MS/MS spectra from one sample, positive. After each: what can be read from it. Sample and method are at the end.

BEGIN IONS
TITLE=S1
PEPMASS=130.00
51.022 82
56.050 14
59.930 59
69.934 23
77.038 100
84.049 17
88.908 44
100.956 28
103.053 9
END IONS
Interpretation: Likely inorganic or metal-containing ion. A better scan would help confirm this. Retention 8.0 min.

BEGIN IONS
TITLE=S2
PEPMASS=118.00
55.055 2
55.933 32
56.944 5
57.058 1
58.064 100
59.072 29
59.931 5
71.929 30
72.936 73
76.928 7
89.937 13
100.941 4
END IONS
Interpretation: Likely inorganic or metal-containing ion. Retention 8.0 min.

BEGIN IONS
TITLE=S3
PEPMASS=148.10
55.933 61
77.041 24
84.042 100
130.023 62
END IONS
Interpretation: Likely inorganic or metal-containing ion. A better scan would help confirm this. Retention 8.0 min.

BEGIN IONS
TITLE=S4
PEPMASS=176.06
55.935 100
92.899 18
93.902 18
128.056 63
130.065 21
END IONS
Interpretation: Likely inorganic or metal-containing ion. A better scan would help confirm this. Retention 8.0 min.

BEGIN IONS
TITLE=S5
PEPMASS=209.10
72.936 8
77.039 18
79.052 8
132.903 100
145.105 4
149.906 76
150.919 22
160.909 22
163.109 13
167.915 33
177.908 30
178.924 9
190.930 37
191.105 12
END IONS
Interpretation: Likely inorganic or metal-containing ion. Retention 8.0 min.

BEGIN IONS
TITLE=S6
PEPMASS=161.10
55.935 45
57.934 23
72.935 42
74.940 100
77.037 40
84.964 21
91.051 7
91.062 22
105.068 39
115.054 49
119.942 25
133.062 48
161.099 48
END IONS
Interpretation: Likely inorganic or metal-containing ion. A better scan would help confirm this. Retention 8.0 min.

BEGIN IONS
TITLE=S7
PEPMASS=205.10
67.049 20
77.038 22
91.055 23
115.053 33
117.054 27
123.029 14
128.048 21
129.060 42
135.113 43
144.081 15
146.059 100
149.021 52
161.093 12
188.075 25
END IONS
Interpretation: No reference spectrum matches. No confident formula. Retention 8.0 min.

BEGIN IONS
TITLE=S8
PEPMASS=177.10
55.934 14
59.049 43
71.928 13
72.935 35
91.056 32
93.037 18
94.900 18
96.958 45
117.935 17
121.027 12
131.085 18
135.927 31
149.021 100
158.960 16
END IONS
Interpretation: Likely inorganic or metal-containing ion. A better scan would help confirm this. Retention 8.0 min.

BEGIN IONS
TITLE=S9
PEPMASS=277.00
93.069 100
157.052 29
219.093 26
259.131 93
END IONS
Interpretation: Likely inorganic or metal-containing ion. A better scan would help confirm this. Retention 8.0 min.

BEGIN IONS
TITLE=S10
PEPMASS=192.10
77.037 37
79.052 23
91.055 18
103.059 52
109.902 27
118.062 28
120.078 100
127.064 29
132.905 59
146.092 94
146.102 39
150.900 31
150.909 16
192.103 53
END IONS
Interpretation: Likely inorganic or metal-containing ion. A better scan would help confirm this. Retention 8.0 min.

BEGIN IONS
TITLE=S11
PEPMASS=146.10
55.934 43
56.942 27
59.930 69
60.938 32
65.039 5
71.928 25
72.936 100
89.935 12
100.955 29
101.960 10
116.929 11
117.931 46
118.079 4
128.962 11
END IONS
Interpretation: Likely inorganic or metal-containing ion. Retention 8.0 min.

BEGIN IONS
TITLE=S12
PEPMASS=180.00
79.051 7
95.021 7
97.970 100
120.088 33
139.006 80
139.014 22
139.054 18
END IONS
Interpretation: Likely inorganic or metal-containing ion. A better scan would help confirm this. Retention 8.0 min.

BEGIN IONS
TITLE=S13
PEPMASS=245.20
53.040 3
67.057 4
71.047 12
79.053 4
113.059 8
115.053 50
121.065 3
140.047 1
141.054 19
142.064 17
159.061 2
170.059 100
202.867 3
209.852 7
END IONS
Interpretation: Likely inorganic or metal-containing ion. A better scan would help confirm this. Retention 8.0 min.

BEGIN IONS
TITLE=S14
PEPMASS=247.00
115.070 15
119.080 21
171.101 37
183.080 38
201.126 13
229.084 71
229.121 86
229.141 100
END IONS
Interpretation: Likely inorganic or metal-containing ion. A better scan would help confirm this. Retention 8.0 min.

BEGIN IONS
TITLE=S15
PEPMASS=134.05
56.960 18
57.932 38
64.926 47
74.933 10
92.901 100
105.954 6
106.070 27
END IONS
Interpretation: Likely inorganic or metal-containing ion. Retention 8.0 min.

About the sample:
Species: Mus musculus
MS platform: ABI Sciex 5600 TripleTOF
Study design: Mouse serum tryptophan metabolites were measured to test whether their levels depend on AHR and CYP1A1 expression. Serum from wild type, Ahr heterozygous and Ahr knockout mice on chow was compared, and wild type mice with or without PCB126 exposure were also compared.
This injection: treatment: none (chow diet); genotype: wild type; material: serum; chromatography: Reversed phase; ACQUITY UPLC BEH C18 (100 x 2.1mm,1.7um)
Project: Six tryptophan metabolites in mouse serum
